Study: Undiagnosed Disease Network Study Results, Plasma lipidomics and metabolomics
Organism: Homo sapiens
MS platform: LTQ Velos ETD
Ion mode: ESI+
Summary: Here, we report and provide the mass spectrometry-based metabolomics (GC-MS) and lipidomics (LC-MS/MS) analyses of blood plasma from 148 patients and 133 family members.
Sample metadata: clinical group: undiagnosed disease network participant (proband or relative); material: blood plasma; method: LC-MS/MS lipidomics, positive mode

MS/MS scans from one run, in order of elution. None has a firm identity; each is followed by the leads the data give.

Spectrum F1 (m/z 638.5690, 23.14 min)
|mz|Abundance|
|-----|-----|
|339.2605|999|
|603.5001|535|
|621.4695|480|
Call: The ion is C39H76NO5+. A better scan would help confirm this. Some main peaks are unassigned, so the spectrum may be mixed.

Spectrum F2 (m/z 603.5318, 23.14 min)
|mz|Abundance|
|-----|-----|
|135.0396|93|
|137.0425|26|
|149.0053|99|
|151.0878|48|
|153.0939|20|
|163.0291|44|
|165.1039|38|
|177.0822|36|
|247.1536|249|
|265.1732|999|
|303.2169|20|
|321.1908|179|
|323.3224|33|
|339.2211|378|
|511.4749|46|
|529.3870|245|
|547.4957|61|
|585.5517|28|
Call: Ion formula probably C39H71O4+. Some main peaks are unassigned, so the spectrum may be mixed.

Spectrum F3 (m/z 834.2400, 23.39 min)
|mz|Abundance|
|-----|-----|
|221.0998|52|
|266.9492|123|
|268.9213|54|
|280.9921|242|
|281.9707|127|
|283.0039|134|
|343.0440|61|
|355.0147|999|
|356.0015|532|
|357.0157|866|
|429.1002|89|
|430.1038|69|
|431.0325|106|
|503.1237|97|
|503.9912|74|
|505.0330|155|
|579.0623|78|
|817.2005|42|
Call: Reads as siloxane background ion. A better scan would help confirm this.

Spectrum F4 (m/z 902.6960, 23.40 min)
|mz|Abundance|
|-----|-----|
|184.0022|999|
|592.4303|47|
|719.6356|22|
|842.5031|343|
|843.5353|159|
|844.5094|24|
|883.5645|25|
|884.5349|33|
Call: Tentatively the lipid PC O-46:7 (C54H96NO7P, [M+H]+). A better scan would help confirm this.

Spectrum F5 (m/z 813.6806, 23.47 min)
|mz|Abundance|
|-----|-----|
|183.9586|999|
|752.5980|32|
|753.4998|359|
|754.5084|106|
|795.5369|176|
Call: Ion formula probably C47H94N2O6P+. Some main peaks are unassigned, so the spectrum may be mixed.

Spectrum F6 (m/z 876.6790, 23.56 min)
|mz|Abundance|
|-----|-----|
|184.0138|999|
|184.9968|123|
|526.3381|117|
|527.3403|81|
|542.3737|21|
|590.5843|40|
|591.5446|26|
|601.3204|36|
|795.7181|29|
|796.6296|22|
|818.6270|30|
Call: Ion formula probably C52H95NO7P+. A better scan would help confirm this.

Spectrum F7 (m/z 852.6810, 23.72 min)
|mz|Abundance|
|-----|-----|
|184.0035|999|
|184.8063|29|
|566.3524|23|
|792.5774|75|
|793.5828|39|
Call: Ion formula probably C50H95NO7P+. A better scan would help confirm this.

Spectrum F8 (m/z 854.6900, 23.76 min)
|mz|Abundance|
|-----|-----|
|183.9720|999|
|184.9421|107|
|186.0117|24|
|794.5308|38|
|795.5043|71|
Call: Ion formula probably C50H95NO7P+. What was isolated is the M+2 isotope of that ion.

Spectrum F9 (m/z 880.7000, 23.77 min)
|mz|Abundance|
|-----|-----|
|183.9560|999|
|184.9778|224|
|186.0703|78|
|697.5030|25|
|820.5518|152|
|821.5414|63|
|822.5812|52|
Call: Tentatively the lipid PC 44:3 (C52H98NO8P, [M+H-H2O]+). What was isolated is the M+2 isotope of that ion.

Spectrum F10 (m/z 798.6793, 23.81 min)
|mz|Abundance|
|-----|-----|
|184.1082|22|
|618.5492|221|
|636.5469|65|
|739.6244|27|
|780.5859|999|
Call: The ion is C47H92NO8+. A better scan would help confirm this. Some main peaks are unassigned, so the spectrum may be mixed.

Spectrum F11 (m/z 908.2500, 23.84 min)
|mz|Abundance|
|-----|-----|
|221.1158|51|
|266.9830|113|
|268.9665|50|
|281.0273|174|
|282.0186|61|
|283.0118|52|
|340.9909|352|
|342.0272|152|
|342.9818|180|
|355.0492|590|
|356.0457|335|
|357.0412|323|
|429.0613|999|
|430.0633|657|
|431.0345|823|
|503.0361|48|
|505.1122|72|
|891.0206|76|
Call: Reads as siloxane background ion. A better scan would help confirm this.

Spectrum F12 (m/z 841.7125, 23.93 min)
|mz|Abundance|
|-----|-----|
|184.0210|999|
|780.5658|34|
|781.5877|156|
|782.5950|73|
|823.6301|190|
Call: The ion is C49H98N2O6P+. A better scan would help confirm this. Some main peaks are unassigned, so the spectrum may be mixed.

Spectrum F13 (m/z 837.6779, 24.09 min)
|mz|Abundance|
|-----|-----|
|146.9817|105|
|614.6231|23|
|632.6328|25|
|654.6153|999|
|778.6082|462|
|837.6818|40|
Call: Precursor loses C3H9N to 778.6082. Likely the lipid SM 42:1;O2 (C47H95N2O6P, [M+Na]+).

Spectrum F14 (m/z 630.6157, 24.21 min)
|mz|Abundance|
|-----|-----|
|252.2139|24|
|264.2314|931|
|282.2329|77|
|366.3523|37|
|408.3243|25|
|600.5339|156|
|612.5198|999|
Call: The ion is C42H80NO2+. A better scan would help confirm this. Some main peaks are unassigned, so the spectrum may be mixed.

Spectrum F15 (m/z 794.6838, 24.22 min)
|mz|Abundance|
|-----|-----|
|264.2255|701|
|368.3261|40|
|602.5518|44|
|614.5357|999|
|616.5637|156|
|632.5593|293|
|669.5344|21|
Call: C48H92NO7+; most likely C48H93NO8 as [M+H-H2O]+. No structure assigned. A better scan would help confirm this.

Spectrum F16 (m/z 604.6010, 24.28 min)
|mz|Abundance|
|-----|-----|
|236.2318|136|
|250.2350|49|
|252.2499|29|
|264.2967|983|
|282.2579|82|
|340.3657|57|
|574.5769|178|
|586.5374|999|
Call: Ion formula probably C40H78NO2+. A better scan would help confirm this. Some main peaks are unassigned, so the spectrum may be mixed.

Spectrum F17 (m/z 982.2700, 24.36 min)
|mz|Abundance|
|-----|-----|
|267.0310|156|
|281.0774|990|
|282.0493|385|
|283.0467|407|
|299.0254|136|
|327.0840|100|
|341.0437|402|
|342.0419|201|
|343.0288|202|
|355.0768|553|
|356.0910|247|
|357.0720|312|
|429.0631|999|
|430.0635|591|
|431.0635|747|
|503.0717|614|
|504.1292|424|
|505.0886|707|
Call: Reads as siloxane background ion. A better scan would help confirm this.

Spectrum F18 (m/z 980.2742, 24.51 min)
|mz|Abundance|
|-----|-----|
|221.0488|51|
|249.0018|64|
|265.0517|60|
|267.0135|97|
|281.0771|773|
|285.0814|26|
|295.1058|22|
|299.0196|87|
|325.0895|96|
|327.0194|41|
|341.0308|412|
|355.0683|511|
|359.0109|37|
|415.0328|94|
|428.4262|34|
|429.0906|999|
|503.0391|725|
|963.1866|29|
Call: Reads as siloxane background ion. A better scan would help confirm this.

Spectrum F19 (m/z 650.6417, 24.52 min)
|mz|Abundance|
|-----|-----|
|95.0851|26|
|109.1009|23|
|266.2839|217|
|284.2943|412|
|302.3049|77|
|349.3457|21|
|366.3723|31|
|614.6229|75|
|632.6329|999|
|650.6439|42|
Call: Precursor loses H2O to 632.6329. Tentatively the lipid Cer 42:1;O2 (C42H83NO3, [M+H]+).

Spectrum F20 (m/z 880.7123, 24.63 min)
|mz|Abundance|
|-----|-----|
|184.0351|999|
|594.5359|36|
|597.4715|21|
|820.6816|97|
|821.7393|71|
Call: The ion is C52H99NO7P+. A better scan would help confirm this.

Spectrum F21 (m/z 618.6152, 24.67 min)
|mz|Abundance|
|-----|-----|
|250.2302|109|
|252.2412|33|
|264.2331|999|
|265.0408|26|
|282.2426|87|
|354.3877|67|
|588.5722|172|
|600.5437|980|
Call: The ion is C41H80NO2+. A better scan would help confirm this.

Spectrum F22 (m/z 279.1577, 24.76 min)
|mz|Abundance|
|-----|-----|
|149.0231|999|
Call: C16H23O4+; most likely C16H22O4 as [M+H]+. No structure assigned.
Candidates for C16H22O4 [M+H]+, with the chance of each: 27% Dibutyl phthalate, CCCCOC(=O)c1ccccc1C(=O)OCCCC; 6% Diisobutyl phthalate, CC(C)COC(=O)c1ccccc1C(=O)OCC(C)C; 6% Octyl hydrogen phthalate, CCCCCCCCOC(=O)c1ccccc1C(=O)O; 61% something else

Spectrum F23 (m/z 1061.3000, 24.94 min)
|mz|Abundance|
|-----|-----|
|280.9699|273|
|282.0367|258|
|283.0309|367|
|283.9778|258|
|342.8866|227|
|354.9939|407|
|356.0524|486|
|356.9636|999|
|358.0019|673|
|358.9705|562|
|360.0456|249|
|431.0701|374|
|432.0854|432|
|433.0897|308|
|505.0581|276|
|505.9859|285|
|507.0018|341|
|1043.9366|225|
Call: Reads as siloxane background ion. A better scan would help confirm this.

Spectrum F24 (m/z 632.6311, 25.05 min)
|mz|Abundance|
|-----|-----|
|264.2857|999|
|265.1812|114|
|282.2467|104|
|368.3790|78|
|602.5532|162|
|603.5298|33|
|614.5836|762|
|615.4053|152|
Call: Ion formula probably C42H82NO2+. A better scan would help confirm this. Some main peaks are unassigned, so the spectrum may be mixed.

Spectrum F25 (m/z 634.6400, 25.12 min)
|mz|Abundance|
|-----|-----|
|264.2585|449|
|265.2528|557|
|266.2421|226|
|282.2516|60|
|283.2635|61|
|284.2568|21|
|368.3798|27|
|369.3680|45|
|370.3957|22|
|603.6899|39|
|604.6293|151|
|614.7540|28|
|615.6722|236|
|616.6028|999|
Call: Precursor loses CH2O to 604.6293. Tentatively the lipid Cer 42:1;O2 (C42H83NO3, [M+H-H2O]+). What was isolated is the M+2 isotope of that ion.
